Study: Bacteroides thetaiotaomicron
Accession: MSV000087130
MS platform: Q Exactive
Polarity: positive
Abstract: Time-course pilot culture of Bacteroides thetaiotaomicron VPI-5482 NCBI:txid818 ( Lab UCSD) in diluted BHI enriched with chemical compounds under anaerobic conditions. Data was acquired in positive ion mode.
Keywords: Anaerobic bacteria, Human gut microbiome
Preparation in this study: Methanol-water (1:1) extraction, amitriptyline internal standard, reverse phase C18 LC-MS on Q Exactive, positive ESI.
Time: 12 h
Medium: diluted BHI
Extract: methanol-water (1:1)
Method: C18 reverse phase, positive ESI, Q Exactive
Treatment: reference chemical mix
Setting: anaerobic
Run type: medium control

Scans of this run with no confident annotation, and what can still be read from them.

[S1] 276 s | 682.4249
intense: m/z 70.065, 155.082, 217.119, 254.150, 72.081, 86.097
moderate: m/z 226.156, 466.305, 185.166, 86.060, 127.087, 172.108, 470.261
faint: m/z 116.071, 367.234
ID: Small ions: 172.108 C7H14N3O2+, 155.082 C7H11N2O2+, 127.087 C6H11N2O+, 86.097 C5H12N+, 86.060 C4H8NO+, 72.081 C4H10N+, 70.065 C4H8N+. Possible markers: 86.097 (leucine or isoleucine immonium), 70.065 (proline immonium). No confident formula. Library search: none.

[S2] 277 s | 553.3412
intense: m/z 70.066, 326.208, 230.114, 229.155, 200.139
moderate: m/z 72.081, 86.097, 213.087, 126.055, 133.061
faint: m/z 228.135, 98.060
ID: Small ions: 126.055 C6H8NO2+, 86.097 C5H12N+, 72.081 C4H10N+, 70.066 C4H8N+. Possible markers: 86.097 (leucine or isoleucine immonium), 70.066 (proline immonium). No confident formula. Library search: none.

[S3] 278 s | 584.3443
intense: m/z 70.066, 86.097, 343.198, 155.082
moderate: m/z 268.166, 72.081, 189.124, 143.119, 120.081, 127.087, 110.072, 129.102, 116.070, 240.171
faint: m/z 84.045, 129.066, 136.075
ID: Small ions: 155.082 C7H11N2O2+, 143.119 C7H15N2O+, 129.102 C6H13N2O+, 127.087 C6H11N2O+, 120.081 C8H10N+, 116.070 C5H10NO2+, 110.072 C5H8N3+, 86.097 C5H12N+, 72.081 C4H10N+, 70.066 C4H8N+. Possible markers: 86.097 (leucine or isoleucine immonium), 70.066 (proline immonium). No confident formula. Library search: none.

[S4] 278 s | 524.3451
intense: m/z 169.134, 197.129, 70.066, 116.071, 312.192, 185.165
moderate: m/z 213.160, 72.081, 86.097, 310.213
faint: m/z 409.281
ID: Tentatively CC(C)CC(NC(=O)C(N)C(C)C)C(=O)N1CCCC1C(=O)NC(C(=O)N1CCCC1C(=O)O)C(C)C or a related isomer (C26H45N5O6, [M+H]+). Likely class: Polypeptides. (p = 0.61).
Peaks:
- 409.281 C21H37N4O4+ (C5H9NO2 lost)
- 312.192 C15H26N3O4+
- 310.213 C16H28N3O3+
- 213.160 C11H21N2O2+
- 197.129 C10H17N2O2+
- 185.165 C10H21N2O+
- 169.134 C9H17N2O+
- 116.071 C5H10NO2+
- 86.097 C5H12N+
- 72.081 C4H10N+
- 70.066 C4H8N+
Ranked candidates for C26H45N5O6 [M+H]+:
- CC(C)CC(NC(=O)C(N)C(C)C)C(=O)N1CCCC1C(=O)NC(C(=O)N1CCCC1C(=O)O)C(C)C 61%
- CCC(C)C(NC(=O)C(N)C(C)C)C(=O)N1CCCC1C(=O)NC(C(=O)N1CCCC1C(=O)O)C(C)C (in silico) 3%
- other 36%

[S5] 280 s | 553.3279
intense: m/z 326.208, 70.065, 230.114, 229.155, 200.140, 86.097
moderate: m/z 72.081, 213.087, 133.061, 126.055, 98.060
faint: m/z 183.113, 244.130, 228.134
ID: Small ions: 126.055 C6H8NO2+, 98.060 C5H8NO+, 86.097 C5H12N+, 72.081 C4H10N+, 70.065 C4H8N+. Possible markers: 86.097 (leucine or isoleucine immonium), 70.065 (proline immonium). No confident formula. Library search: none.

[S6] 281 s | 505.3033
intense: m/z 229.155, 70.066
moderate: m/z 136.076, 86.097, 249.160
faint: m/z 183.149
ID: Tentatively CCC(C)C(NC(=O)C1CCCN1C(=O)C(NC(=O)C(N)Cc1ccc(O)cc1)C(C)CC)C(=O)O or a related isomer (C26H40N4O6, [M+H]+). (p = 0.53).
Peaks:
- 249.160 C14H21N2O2+
- 229.155 C11H21N2O3+
- 183.149 C10H19N2O+
- 136.076 C8H10NO+
- 86.097 C5H12N+
- 70.066 C4H8N+

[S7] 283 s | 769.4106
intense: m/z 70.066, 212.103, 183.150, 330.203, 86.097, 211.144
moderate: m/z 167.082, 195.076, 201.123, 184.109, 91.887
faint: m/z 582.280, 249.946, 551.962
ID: C34H57N8O12+; most likely C34H56N8O12 as [M+H]+. No structure assigned. (p = 0.79).
Peaks:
- 582.280 C31H40N3O8+ (C3H17N5O4 lost)
- 212.103 C9H14N3O3+
- 211.144 C11H19N2O2+
- 201.123 C9H17N2O3+
- 195.076 C9H11N2O3+
- 184.109 C8H14N3O2+
- 183.150 C10H19N2O+
- 167.082 C8H11N2O2+
- 86.097 C5H12N+
- 70.066 C4H8N+

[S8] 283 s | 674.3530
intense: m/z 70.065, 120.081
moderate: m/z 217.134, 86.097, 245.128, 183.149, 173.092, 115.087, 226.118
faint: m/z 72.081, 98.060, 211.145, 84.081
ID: Tentatively CC(C)C(NC(=O)C(CO)NC(=O)C(CCC(N)=O)NC(=O)C1CCCN1C(=O)C1CCCN1C(=O)C(N)Cc1ccccc1)C(=O)O or a related isomer (C32H47N7O9, [M+H]+). Likely class: Polypeptides. (p = 0.67).
Peaks:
- 245.128 C14H17N2O2+
- 226.118 C10H16N3O3+
- 217.134 C13H17N2O+
- 211.145 C11H19N2O2+
- 183.149 C10H19N2O+
- 173.092 C7H13N2O3+
- 120.081 C8H10N+
- 115.087 C5H11N2O+
- 98.060 C5H8NO+
- 86.097 C5H12N+
- 84.081 C5H10N+
- 72.081 C4H10N+
- 70.065 C4H8N+
Ranked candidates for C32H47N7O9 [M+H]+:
- CC(C)C(NC(=O)C(CO)NC(=O)C(CCC(N)=O)NC(=O)C1CCCN1C(=O)C1CCCN1C(=O)C(N)Cc1ccccc1)C(=O)O 67%
- other 33%

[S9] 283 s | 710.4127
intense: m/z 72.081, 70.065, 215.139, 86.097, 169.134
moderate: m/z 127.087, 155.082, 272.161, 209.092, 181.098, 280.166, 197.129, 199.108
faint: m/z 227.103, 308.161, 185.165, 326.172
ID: [M+H]+ of C33H55N7O10; probably CC(C)CC(NC(=O)C(NC(=O)C1CCCN1C(=O)C(N)CCC(=O)O)C(C)C)C(=O)NCC(=O)N1CCCC1C(=O)NC(C(=O)O)C(C)C or a near isomer. (p = 0.74).
Peaks:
- 280.166 C14H22N3O3+
- 272.161 C12H22N3O4+
- 227.103 C10H15N2O4+
- 215.139 C10H19N2O3+
- 209.092 C10H13N2O3+
- 199.108 C9H15N2O3+
- 197.129 C10H17N2O2+
- 185.165 C10H21N2O+
- 181.098 C9H13N2O2+
- 169.134 C9H17N2O+
- 155.082 C7H11N2O2+
- 127.087 C6H11N2O+
- 86.097 C5H12N+
- 72.081 C4H10N+
- 70.065 C4H8N+
Ranked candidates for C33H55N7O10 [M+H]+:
- CC(C)CC(NC(=O)C(NC(=O)C1CCCN1C(=O)C(N)CCC(=O)O)C(C)C)C(=O)NCC(=O)N1CCCC1C(=O)NC(C(=O)O)C(C)C 74%
- other 26%

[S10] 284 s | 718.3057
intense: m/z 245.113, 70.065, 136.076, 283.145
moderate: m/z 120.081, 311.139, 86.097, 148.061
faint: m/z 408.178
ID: Small ions: 148.061 C5H10NO4+, 136.076 C8H10NO+, 120.081 C8H10N+, 86.097 C5H12N+, 70.065 C4H8N+. Possible markers: 136.076 (tyrosine immonium), 120.081 (phenylalanine immonium), 70.065 (proline immonium). No confident formula. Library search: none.

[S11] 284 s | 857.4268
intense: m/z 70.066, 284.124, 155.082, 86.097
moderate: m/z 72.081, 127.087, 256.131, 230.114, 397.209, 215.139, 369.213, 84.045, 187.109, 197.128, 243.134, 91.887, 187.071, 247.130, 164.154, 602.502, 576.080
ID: Small ions: 155.082 C7H11N2O2+, 127.087 C6H11N2O+, 86.097 C5H12N+, 84.045 C4H6NO+, 72.081 C4H10N+, 70.066 C4H8N+. Possible markers: 86.097 (leucine or isoleucine immonium), 70.066 (proline immonium). No confident formula. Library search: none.

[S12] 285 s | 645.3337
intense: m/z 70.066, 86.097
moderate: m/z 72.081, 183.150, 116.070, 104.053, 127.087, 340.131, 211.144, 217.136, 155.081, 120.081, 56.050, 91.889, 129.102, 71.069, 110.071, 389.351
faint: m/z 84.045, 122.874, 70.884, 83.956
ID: Small ions: 155.081 C7H11N2O2+, 129.102 C6H13N2O+, 127.087 C6H11N2O+, 120.081 C8H10N+, 116.070 C5H10NO2+, 110.071 C5H8N3+, 86.097 C5H12N+, 72.081 C4H10N+, 70.066 C4H8N+, 56.050 C3H6N+. Possible markers: 86.097 (leucine or isoleucine immonium), 70.066 (proline immonium). No confident formula. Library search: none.

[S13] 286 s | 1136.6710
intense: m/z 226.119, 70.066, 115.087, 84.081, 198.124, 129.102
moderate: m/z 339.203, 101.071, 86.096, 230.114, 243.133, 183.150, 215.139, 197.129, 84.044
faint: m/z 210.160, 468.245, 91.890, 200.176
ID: Small ions: 129.102 C6H13N2O+, 115.087 C5H11N2O+, 101.071 C4H9N2O+, 86.096 C5H12N+, 84.081 C5H10N+, 84.044 C4H6NO+, 70.066 C4H8N+. Possible markers: 84.081 (lysine or pipecolate immonium), 70.066 (proline immonium). No confident formula. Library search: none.

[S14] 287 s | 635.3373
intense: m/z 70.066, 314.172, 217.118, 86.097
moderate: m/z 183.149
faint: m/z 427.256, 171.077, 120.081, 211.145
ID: C30H47N6O9+; most likely C30H46N6O9 as [M+H]+. No structure assigned. (p = 0.78).
Peaks:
- 427.256 C20H35N4O6+
- 314.172 C14H24N3O5+
- 217.118 C9H17N2O4+
- 211.145 C11H19N2O2+
- 183.149 C10H19N2O+
- 171.077 C7H11N2O3+
- 120.081 C8H10N+
- 86.097 C5H12N+
- 70.066 C4H8N+
Ranked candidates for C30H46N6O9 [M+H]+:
- CC(C)CC(NC(=O)C1CCCN1C(=O)C1CCC(=O)N1)C(=O)N1CCCC1C(=O)N1CCCC1C(=O)NC(C(=O)O)C(C)O (in silico) 12%
- other 88%

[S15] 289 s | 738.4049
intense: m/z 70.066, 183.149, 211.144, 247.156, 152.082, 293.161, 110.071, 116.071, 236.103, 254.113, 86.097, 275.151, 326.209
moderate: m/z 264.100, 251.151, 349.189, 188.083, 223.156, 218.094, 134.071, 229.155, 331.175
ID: C34H56N7O11+; most likely C34H55N7O11 as [M+H]+. No structure assigned. (p = 0.75).
Peaks:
- 331.175 C16H27O7+
- 293.161 C14H21N4O3+
- 275.151 C14H19N4O2+
- 264.100 C13H10N7+
- 254.113 C11H16N3O4+
- 251.151 C12H19N4O2+
- 247.156 C13H19N4O+
- 236.103 C11H14N3O3+
- 229.155 C11H21N2O3+
- 223.156 C11H19N4O+
- 218.094 C13H14O3+•
- 211.144 C11H19N2O2+
- 188.083 C10H10N3O+
- 183.149 C10H19N2O+
- 152.082 C7H10N3O+
- 134.071 C7H8N3+
- 116.071 C5H10NO2+
- 110.071 C5H8N3+
- 86.097 C5H12N+
- 70.066 C4H8N+
Ranked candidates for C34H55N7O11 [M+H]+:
- CC(C)CC(NC(=O)C1CCCN1C(=O)C(CC(C)C)NC(=O)C(Cc1cnc[nH]1)NCC(=O)C(O)C(O)C(O)CO)C(=O)N1CCCC1C(=O)O (in silico) 13%
- other 87%
